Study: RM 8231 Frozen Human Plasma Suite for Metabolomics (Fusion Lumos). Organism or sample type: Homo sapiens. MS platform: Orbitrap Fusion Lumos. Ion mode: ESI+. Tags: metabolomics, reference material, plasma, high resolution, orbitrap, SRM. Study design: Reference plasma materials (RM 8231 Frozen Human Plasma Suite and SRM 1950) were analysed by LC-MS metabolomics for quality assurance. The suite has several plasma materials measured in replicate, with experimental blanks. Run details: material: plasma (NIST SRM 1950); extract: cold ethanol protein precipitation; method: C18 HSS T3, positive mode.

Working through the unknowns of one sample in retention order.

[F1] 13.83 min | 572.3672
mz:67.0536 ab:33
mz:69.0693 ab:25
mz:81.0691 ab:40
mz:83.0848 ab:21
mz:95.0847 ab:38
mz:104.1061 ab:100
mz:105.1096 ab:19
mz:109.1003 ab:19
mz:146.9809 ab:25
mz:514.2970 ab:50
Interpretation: Likely the lipid LPC 20:1 (C28H56NO7P, [M+Na]+). This ion alone may not settle the call. Confidence 0.90.

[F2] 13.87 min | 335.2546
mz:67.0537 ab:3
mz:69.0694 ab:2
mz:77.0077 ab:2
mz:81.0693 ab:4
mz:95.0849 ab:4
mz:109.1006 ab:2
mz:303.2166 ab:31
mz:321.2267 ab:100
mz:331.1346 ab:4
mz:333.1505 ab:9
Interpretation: The ion is C19H36NaO3+. This ion alone may not settle the call. Much of the strong signal is not assigned to this ion.

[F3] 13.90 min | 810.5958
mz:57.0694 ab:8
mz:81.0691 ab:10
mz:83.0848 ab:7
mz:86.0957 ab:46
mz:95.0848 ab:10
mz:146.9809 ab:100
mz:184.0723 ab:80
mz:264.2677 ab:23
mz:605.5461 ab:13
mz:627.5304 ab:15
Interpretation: A weak lead: PC 36:1, C44H86NO8P, [M+Na]+. This ion alone may not settle the call. Confidence 0.61.
